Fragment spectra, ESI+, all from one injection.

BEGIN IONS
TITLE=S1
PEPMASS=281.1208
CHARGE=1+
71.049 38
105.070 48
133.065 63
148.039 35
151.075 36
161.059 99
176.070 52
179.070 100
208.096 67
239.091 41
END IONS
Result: Fragments with one fitting formula: 151.075 C9H11O2+, 105.070 C8H9+, 71.049 C4H7O+. Retention 7.3 min.

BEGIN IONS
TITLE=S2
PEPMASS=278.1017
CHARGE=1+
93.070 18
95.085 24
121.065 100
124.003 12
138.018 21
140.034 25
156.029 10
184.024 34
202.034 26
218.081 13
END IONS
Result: Likely MCA17-1, CC=CC=CC=CC(O)=C1C(=O)NC(CC(=O)O)C1=O (C14H15NO5, [M+H]+). Estimated probability 0.73. Retention 7.4 min.
Peak formulas, by exact mass: 218.081 C12H12NO3+ | 184.024 C7H6NO5+ | 156.029 C6H6NO4+ | 140.034 C6H6NO3+ | 138.018 C6H4NO3+ | 121.065 C8H9O+ | 95.085 C7H11+ | 93.070 C7H9+
Ranked candidates for C14H15NO5 [M+H]+: MCA17-1, CC=CC=CC=CC(O)=C1C(=O)NC(CC(=O)O)C1=O (0.73) | other (0.27)

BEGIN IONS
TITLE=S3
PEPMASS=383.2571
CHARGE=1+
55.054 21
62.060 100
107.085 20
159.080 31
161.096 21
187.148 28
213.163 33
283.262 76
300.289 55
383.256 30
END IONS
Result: Composition C25H35O3+; not identified further. Possibly formed in the source. Estimated probability 0.90. Retention 7.8 min.
Peak formulas, by exact mass: 383.256 precursor | 213.163 C16H21+ | 187.148 C14H19+ | 161.096 C11H13O+ | 159.080 C11H11O+ | 107.085 C8H11+ | 55.054 C4H7+

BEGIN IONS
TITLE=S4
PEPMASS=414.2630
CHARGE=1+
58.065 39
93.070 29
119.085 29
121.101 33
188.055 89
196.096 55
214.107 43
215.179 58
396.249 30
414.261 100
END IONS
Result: Likely formula C25H35NO4 ([M+H]+, ion C25H36NO4+). Estimated probability 0.93. Retention 7.8 min.
Peak formulas, by exact mass: 414.261 precursor | 215.179 C16H23+ | 214.107 C10H16NO4+ | 196.096 C10H14NO3+ | 121.101 C9H13+ | 119.085 C9H11+ | 93.070 C7H9+ | 58.065 C3H8N+
Ranked candidates for C25H35NO4 [M+H]+: Phomasetin, CC=CC=CC1C(C)=CC2CC(C)CCC2C1(C)C(O)=C1C(=O)C(CO)N(C)C1=O (0.33) | Coniosetin, CC=CC=CC1C(C)=CC2CC(C)CCC2C1(C)C(O)=C1C(=O)C(C(C)O)N=C1O (0.19) | other (0.48)

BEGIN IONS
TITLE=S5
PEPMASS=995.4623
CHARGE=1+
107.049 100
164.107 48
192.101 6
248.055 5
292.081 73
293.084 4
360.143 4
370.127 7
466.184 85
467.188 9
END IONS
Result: Fragments with one fitting formula: 164.107 C10H14NO+, 107.049 C7H7O+. Retention 7.2 min.

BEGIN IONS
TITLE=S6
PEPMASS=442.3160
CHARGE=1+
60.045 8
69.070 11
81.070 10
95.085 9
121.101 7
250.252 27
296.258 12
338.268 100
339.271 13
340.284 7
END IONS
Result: Tentative composition C24H44NO6+. Estimated probability 0.58. Retention 7.2 min.
Peak formulas, by exact mass: 340.284 C20H38NO3+ | 338.268 C20H36NO3+ | 296.258 C18H34NO2+ | 250.252 C17H32N+ | 121.101 C9H13+ | 95.085 C7H11+ | 81.070 C6H9+ | 69.070 C5H9+ | 60.045 C2H6NO+

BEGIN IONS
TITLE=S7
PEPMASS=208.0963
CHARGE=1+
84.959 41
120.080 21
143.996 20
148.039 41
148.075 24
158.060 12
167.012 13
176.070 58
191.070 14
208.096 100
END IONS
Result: Tentative composition C11H14NO3+. Estimated probability 0.78. Retention 7.9 min.
Peak formulas, by exact mass: 208.096 precursor | 191.070 C11H11O3+ | 176.070 C10H10NO2+ | 158.060 C10H8NO+ | 148.075 C9H10NO+ | 148.039 C8H6NO2+ | 120.080 C8H10N+

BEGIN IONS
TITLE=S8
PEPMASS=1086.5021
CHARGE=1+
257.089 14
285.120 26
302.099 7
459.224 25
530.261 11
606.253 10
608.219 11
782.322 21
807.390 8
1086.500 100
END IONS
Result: No confident match or formula. Retention 7.2 min.

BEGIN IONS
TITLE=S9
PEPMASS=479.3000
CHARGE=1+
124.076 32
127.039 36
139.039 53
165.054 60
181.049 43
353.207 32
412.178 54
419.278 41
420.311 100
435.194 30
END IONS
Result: Losses from the precursor: C2H4O2 to 419.278. Fragments with one fitting formula: 139.039 C7H7O3+, 127.039 C6H7O3+, 124.076 C7H10NO+. Retention 7.5 min.

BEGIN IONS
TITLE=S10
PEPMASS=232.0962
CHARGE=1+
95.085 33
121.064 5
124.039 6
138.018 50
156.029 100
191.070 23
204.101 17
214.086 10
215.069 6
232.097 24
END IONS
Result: Tentative composition C13H14NO3+. Estimated probability 0.63. Retention 7.7 min.
Peak formulas, by exact mass: 232.097 precursor | 215.069 C13H11O3+ | 214.086 C13H12NO2+ | 204.101 C12H14NO2+ | 191.070 C11H11O3+ | 138.018 C6H4NO3+ | 124.039 C6H6NO2+ | 121.064 C8H9O+ | 95.085 C7H11+
Ranked candidates for C13H13NO3 [M+H]+: C=C1NC(=O)C(C(=O)C=CC=CC=CC)=C1O (in silico) (0.13) | other (0.87)

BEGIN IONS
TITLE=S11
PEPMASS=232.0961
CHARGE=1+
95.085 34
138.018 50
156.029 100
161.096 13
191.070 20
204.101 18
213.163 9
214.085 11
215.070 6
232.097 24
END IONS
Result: Tentative composition C13H14NO3+. Estimated probability 0.63. Retention 7.2 min.
Peak formulas, by exact mass: 232.097 precursor | 215.070 C13H11O3+ | 214.085 C13H12NO2+ | 204.101 C12H14NO2+ | 191.070 C11H11O3+ | 161.096 C11H13O+ | 138.018 C6H4NO3+ | 95.085 C7H11+
Ranked candidates for C13H13NO3 [M+H]+: C=C1NC(=O)C(C(=O)C=CC=CC=CC)=C1O (in silico) (0.13) | other (0.87)

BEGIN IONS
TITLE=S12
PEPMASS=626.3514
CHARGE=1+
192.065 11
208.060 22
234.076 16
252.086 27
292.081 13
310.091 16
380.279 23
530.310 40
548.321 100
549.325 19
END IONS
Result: Candidate ion formulas, none certain: C32H52NO11+ (score 0.75, explains 93%). Top candidate: [M+NH4]+ of C32H48O11. Under C32H52NO11+: assigned ions: 548.321 C30H46NO8+, 530.310 C30H44NO7+, 380.279 C22H38NO4+, 310.091 C14H16NO7+, 292.081 C14H14NO6+, 252.086 C12H14NO5+, 234.076 C12H12NO4+, 208.060 C10H10NO4+, 192.065 C10H10NO3+. Retention 7.2 min.

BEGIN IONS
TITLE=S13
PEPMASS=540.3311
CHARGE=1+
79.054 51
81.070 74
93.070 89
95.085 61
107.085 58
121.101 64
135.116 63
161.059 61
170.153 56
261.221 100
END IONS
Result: Tentative composition C32H46NO6+. Another ion of the same compound would help confirm this. Estimated probability 0.88. Retention 7.8 min.
Peak formulas, by exact mass: 261.221 C18H29O+ | 170.153 C10H20NO+ | 161.059 C10H9O2+ | 135.116 C10H15+ | 121.101 C9H13+ | 107.085 C8H11+ | 95.085 C7H11+ | 93.070 C7H9+ | 81.070 C6H9+ | 79.054 C6H7+

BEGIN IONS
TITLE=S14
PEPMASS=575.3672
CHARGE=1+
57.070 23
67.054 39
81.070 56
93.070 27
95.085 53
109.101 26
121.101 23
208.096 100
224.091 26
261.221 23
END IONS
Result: Tentative composition C32H51N2O7+. Another ion of the same compound would help confirm this. Estimated probability 0.76. Retention 7.8 min.
Peak formulas, by exact mass: 261.221 C18H29O+ | 224.091 C11H14NO4+ | 208.096 C11H14NO3+ | 121.101 C9H13+ | 109.101 C8H13+ | 95.085 C7H11+ | 93.070 C7H9+ | 81.070 C6H9+ | 67.054 C5H7+ | 57.070 C4H9+

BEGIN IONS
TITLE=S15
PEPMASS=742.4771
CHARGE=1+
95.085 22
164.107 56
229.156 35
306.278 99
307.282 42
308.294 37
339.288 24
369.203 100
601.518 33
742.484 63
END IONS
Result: Fragments with one fitting formula: 164.107 C10H14NO+, 95.085 C7H11+. Retention 7.2 min.

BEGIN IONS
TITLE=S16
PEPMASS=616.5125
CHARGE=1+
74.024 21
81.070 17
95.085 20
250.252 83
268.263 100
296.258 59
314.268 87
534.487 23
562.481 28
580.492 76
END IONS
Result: Tentative composition C35H70NO7+. Estimated probability 0.63. Retention 7.8 min.
Peak formulas, by exact mass: 580.492 C35H66NO5+ | 562.481 C35H64NO4+ | 534.487 C34H64NO3+ | 314.268 C18H36NO3+ | 296.258 C18H34NO2+ | 268.263 C17H34NO+ | 250.252 C17H32N+ | 95.085 C7H11+ | 81.070 C6H9+ | 74.024 C2H4NO2+

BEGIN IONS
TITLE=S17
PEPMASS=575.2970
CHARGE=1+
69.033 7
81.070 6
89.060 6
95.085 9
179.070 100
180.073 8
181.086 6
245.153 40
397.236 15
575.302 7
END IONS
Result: Fragments with one fitting formula: 95.085 C7H11+, 89.060 C4H9O2+, 81.070 C6H9+, 69.033 C4H5O+. Candidate ion formulas, none certain: C33H44NaO7+ (score 0.13, explains 95%); C35H43O7+ (score 0.09, explains 95%). Retention 7.2 min.

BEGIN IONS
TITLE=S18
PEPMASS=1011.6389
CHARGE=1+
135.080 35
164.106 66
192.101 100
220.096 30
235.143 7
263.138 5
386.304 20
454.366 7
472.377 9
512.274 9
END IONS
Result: Fragments with one fitting formula: 164.106 C10H14NO+, 135.080 C9H11O+. Retention 7.8 min.

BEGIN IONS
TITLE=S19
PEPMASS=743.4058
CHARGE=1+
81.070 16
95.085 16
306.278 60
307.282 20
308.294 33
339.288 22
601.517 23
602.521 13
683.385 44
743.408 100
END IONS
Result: Losses from the precursor: C2H4O2 to 683.385. Fragments with one fitting formula: 95.085 C7H11+, 81.070 C6H9+. Retention 7.5 min.

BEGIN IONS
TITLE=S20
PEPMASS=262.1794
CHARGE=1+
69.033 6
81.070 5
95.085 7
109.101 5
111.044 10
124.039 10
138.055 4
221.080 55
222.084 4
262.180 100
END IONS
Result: Likely formula C16H23NO2 ([M+H]+, ion C16H24NO2+). Retention 7.7 min.

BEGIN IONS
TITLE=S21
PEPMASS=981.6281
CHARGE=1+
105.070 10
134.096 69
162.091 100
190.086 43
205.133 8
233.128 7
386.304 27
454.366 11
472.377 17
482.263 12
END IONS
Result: Fragments with one fitting formula: 134.096 C9H12N+, 105.070 C8H9+. Retention 7.9 min.

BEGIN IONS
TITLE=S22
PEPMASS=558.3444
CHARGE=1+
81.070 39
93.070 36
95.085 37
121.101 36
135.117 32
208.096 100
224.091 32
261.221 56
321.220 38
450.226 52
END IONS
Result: Tentative composition C29H52NO7S+. This spectrum alone may not be enough to confirm it. Estimated probability 0.74. Retention 7.8 min.
Peak formulas, by exact mass: 261.221 C18H29O+ | 224.091 C11H14NO4+ | 208.096 C11H14NO3+ | 135.117 C10H15+ | 121.101 C9H13+ | 95.085 C7H11+ | 93.070 C7H9+ | 81.070 C6H9+

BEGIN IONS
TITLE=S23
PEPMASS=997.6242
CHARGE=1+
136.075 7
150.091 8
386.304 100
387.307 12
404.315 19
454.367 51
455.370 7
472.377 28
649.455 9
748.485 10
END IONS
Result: Fragments with one fitting formula: 150.091 C9H12NO+, 136.075 C8H10NO+. Retention 7.8 min.

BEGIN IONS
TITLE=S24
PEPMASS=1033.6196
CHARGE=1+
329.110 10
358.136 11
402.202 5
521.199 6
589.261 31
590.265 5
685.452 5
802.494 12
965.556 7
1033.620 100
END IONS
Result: Losses from the precursor: C5H8 to 965.556. Retention 7.8 min.

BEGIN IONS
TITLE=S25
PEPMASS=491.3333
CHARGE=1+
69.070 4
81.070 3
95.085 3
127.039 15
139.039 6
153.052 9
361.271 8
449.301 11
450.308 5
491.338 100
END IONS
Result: Fragments with one fitting formula: 139.039 C7H7O3+, 127.039 C6H7O3+, 95.085 C7H11+, 81.070 C6H9+, 69.070 C5H9+. Retention 7.7 min.

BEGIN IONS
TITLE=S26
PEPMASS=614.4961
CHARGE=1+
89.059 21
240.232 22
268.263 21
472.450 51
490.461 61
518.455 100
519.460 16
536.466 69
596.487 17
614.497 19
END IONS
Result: Losses from the precursor: H2O to 596.487. Candidate ion formulas, none certain: C35H68NO7+ (score 0.82, explains 89%). Top candidate: [M+H]+ of C35H67NO7. Under C35H68NO7+: fragments: 596.487 C35H66NO6+, 536.466 C33H62NO4+, 518.455 C33H60NO3+, 490.461 C32H60NO2+, 472.450 C32H58NO+, 268.263 C17H34NO+, 240.232 C15H30NO+. Retention 7.6 min.

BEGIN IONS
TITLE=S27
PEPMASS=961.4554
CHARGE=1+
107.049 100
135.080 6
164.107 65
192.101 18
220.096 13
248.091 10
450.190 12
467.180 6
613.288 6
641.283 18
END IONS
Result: Fragments with one fitting formula: 164.107 C10H14NO+, 135.080 C9H11O+, 107.049 C7H7O+. Retention 7.6 min.

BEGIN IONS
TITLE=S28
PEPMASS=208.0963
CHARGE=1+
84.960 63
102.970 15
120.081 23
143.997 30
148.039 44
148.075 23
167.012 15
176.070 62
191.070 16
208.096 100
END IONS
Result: Tentative composition C11H14NO3+. Estimated probability 0.77. Retention 7.2 min.
Peak formulas, by exact mass: 208.096 precursor | 191.070 C11H11O3+ | 176.070 C10H10NO2+ | 148.075 C9H10NO+ | 148.039 C8H6NO2+ | 120.081 C8H10N+

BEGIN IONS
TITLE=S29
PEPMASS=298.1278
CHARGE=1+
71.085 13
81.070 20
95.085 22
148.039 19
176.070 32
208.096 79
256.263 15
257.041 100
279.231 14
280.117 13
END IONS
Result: Tentative composition C14H20NO6+. Estimated probability 0.81. Retention 7.6 min.
Peak formulas, by exact mass: 280.117 C14H18NO5+ | 208.096 C11H14NO3+ | 176.070 C10H10NO2+ | 148.039 C8H6NO2+ | 95.085 C7H11+ | 81.070 C6H9+ | 71.085 C5H11+

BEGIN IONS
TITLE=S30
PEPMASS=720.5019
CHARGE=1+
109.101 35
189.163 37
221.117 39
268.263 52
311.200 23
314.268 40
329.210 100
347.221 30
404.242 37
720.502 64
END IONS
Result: Candidate ion formulas, none certain: C41H70NO9+ (score 0.75, explains 96%). Top candidate: [M+H]+ of C41H69NO9. Under C41H70NO9+: assigned ions: 404.242 C23H34NO5+, 347.221 C21H31O4+, 329.210 C21H29O3+, 314.268 C18H36NO3+, 311.200 C21H27O2+, 268.263 C17H34NO+, 221.117 C13H17O3+, 189.163 C14H21+, 109.101 C8H13+. Retention 7.2 min.

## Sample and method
Species: Alternaria
Acquired on: Q Exactive
This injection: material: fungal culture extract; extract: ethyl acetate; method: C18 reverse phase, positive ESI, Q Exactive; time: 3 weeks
Dataset: Chemical and Genetic Fungal Diversity
Tags: LCMS, ALTERNARIA
Repository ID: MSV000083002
